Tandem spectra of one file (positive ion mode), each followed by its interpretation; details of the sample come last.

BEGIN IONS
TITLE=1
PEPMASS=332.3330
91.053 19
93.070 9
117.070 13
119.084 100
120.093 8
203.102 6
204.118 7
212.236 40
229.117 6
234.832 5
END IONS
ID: Composition C23H42N+; not identified further. Retention time: 455 s.

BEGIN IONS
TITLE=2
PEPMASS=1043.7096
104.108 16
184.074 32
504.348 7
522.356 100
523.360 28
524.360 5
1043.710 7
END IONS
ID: Composition C52H105N2O14P2+; not identified further. Much of the strong signal is not assigned to this ion. Retention time: 463 s.

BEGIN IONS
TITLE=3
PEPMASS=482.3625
86.096 6 C5H12N+
98.985 3
104.107 55 C5H14NO+
105.112 6
125.001 18 C2H6O4P+
140.066 3
148.998 17
184.073 100 C5H15NO4P+
185.077 8
313.272 20 C19H37O3+
335.256 13 C21H35O3+
464.351 4
482.357 29 precursor
END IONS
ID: Tentatively the lipid LPC O-16:0 (C24H52NO6P, [M+H]+). Estimated probability 0.68. Retention time: 463 s.

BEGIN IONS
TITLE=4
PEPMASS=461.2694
93.071 13
95.086 14 C7H11+
98.985 25 H4O4P+
105.071 6
107.085 11 C8H11+
109.102 17 C8H13+
121.102 17
127.015 28 C2H8O4P+
135.118 9
145.103 6
149.131 10 C11H17+
155.010 23 C3H8O5P+
183.042 20 C5H12O5P+
184.071 6
201.052 9 C5H14O6P+
261.222 12
335.257 100 C21H35O3+
336.262 32
END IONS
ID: Tentatively CCC=CCC=CCC=CCCCCCCCC(=O)OCC(O)COP(=O)(O)OCC or a related isomer (C23H41O7P, [M+H]+). Likely class: Glycerophospholipids. Estimated probability 0.52. Retention time: 464 s.
Possible structures for C23H41O7P [M+H]+ (probability): CCC=CCC=CCC=CCCCCCCCC(=O)OCC(O)COP(=O)(O)OCC: 30%; CCC=CCC=CCC=CCCCCCCCC(=O)OC(CO)COP(=O)(O)OCC (in silico): 4%; none of these: 66%

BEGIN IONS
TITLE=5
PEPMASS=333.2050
91.055 14 C7H7+
92.057 4
103.056 4
104.063 5
115.047 4
117.070 7 C9H9+
119.086 100 C9H11+
120.089 9
139.004 4
199.124 5
212.237 33
END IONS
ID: C18H30NaO4+; most likely C18H30O4 as [M+Na]+. No structure assigned. Estimated probability 0.89. Retention time: 468 s.

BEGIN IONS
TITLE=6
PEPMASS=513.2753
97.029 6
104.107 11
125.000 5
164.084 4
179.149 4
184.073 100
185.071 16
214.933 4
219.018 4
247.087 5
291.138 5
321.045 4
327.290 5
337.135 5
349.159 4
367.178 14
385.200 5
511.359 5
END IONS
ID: Small ions: 104.107 C5H14NO+, 97.029 C5H5O2+. Retention time: 470 s.

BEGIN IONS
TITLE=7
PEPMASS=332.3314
91.056 64
119.086 5
171.083 3
240.208 3
240.268 100 C16H34N+ (loss of C7H8)
241.267 11
286.865 3
303.863 4
332.331 70 precursor
END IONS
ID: Tentatively dodecyl-[(4-ethylphenyl)methyl]-dimethylazanium, CCCCCCCCCCCC[N+](C)(C)Cc1ccc(CC)cc1 or a related isomer (C23H42N, [M]+). This scan alone may not settle the call. Estimated probability 0.51. Retention time: 480 s.
Possible structures for C23H42N [M]+ (probability): dodecyl-[(4-ethylphenyl)methyl]-dimethylazanium, CCCCCCCCCCCC[N+](C)(C)Cc1ccc(CC)cc1: 51%; none of these: 49%

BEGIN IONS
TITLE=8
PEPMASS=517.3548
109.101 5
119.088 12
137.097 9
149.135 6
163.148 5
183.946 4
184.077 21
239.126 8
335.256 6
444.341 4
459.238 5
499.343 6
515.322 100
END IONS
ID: Ion formula probably C31H49O6+. This scan alone may not settle the call. Much of the strong signal is not assigned to this ion. Retention time: 487 s.

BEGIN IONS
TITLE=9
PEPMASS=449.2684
95.087 22
97.100 8 C7H13+
107.086 5 C8H11+
109.100 8 C8H13+
113.000 24 CH6O4P+
121.103 5
123.118 6
135.118 4
137.130 4
147.116 5 C11H15+
149.132 5 C11H17+
161.132 8 C12H17+
169.025 16 C4H10O5P+
175.145 5
245.223 5
263.240 7
337.273 100 C21H37O3+
338.277 21
END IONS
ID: Tentatively CCCCCC=CCC=CCCCCCCCC(=O)OCC(O)COP(=O)(O)OC or a related isomer (C22H41O7P, [M+H]+). Likely class: Glycerophospholipids. Estimated probability 0.52. Retention time: 489 s.
Possible structures for C22H41O7P [M+H]+ (probability): CCCCCC=CCC=CCCCCCCCC(=O)OCC(O)COP(=O)(O)OC: 29%; CCCCCC=CCC=CCCCCCCCC(=O)OC(CO)COP(=O)(O)OC (in silico): 5%; none of these: 66%

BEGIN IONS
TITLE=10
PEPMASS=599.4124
119.087 9
137.097 10
145.102 10
147.080 14 C10H11O+
151.074 14 C9H11O2+
157.100 9 C12H13+
165.090 79 C10H13O2+
185.131 13 C14H17+
203.142 46 C14H19O+
211.148 11 C16H19+
221.154 100 C14H21O2+
222.157 21
247.169 23 C16H23O2+
287.199 24 C19H27O2+
327.231 11 C22H31O2+
365.247 9 C25H33O2+
427.283 10 C27H39O4+
599.408 22 precursor
END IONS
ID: Ion formula probably C40H55O4+. Likely class: Prenol lipids. Estimated probability 0.76. Retention time: 502 s.

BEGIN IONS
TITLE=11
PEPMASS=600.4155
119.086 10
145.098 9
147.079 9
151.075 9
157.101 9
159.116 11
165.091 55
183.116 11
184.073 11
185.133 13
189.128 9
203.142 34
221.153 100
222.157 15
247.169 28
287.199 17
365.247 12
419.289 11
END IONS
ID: Ion formula probably C40H55O4+. What was isolated is the M+1 isotope of that ion. Estimated probability 0.68. Retention time: 505 s.

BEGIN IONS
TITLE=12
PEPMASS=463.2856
91.054 4 C7H7+
95.085 7 C7H11+
98.984 14 H4O4P+
105.068 5
109.099 9
119.087 9
123.118 8 C9H15+
127.016 12 C2H8O4P+
133.102 9 C10H13+
147.117 7 C11H15+
155.011 15 C3H8O5P+
161.131 5
175.151 4
183.041 17 C5H12O5P+
201.052 8 C5H14O6P+
263.233 5
337.272 100 C21H37O3+
338.274 27
END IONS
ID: Tentatively CCCCCC=CCC=CCCCCCCCC(=O)OCC(O)COP(=O)(O)OCC or a related isomer (C23H43O7P, [M+H]+). Likely class: Glycerophospholipids. Estimated probability 0.52. Retention time: 513 s.
Possible structures for C23H43O7P [M+H]+ (probability): CCCCCC=CCC=CCCCCCCCC(=O)OCC(O)COP(=O)(O)OCC: 26%; CCCCCC=CCC=CCCCCCCCC(=O)OC(CO)COP(=O)(O)OCC (in silico): 5%; none of these: 69%

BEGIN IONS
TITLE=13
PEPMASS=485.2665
95.085 20 C7H11+
109.102 7
119.086 6 C9H11+
121.096 6
123.117 7 C9H15+
133.101 10 C10H13+
135.118 12
147.116 8 C11H15+
148.998 100 C2H7NaO4P+
151.151 7
163.147 6 C12H19+
223.032 10
337.273 63
338.276 17
342.308 8
359.256 5 C21H36NaO3+
377.265 12 C21H38NaO4+
485.266 26 precursor
END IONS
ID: Tentatively CCCCCC=CCC=CCCCCCCCC(=O)OCC(O)COP(=O)(O)OCC or a related isomer (C23H43O7P, [M+Na]+). Likely class: Glycerophospholipids. Estimated probability 0.52. Retention time: 513 s.
Possible structures for C23H43O7P [M+Na]+ (probability): CCCCCC=CCC=CCCCCCCCC(=O)OCC(O)COP(=O)(O)OCC: 19%; CCCCCC=CCC=CCCCCCCCC(=O)OCC(O)COP(=O)(OC)OC (in silico): 7%; none of these: 74%

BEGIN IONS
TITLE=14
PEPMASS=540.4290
81.074 4
102.096 8
107.086 4
123.096 5
123.117 13 C9H15+
182.090 3
219.011 5
257.015 5
283.262 30 C18H35O2+
284.265 9
309.996 4
340.319 100 C21H42NO2+
341.322 24
366.342 6
540.429 14 precursor
END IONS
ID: C31H58NO6+; most likely C31H57NO6 as [M+H]+. No structure assigned. Likely class: Fatty Acyls. Estimated probability 0.81. Retention time: 515 s.
Possible structures for C31H57NO6 [M+H]+ (probability): CCCCCCCCCCCCCCCC(=O)OCCN1C(C)(C)CC(OC(=O)CCC(=O)O)CC1(C)C (in silico): 23%; none of these: 77%

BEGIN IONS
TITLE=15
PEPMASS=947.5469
97.028 4
148.996 42
327.137 4
333.252 4
337.270 17 C19H38NaO3+
338.268 6
359.250 5
485.193 3
485.264 100
486.266 23
487.261 5
709.286 3
END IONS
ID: Ion formula probably C46H86NaO14P2+. Estimated probability 0.85. Retention time: 516 s.
Possible structures for C23H43O7P [2M+Na]+ (probability): CCCCCC=CCC=CCCCCCCCC(=O)OCC(O)COP(=O)(OC)OC (in silico): 13%; CCCCCC=CCC=CCCCCCCCC(=O)OCC(O)COP(=O)(O)OCC: 11%; none of these: 76%

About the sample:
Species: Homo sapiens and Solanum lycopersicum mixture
MS platform: maXis
Sample metadata: material: mixture of human serum (NIST SRM 1950), human fecal extracts and tomato seedling extract; extract: 70/30 methanol/water, SPE Oasis HLB; serum percent: 50
Dataset: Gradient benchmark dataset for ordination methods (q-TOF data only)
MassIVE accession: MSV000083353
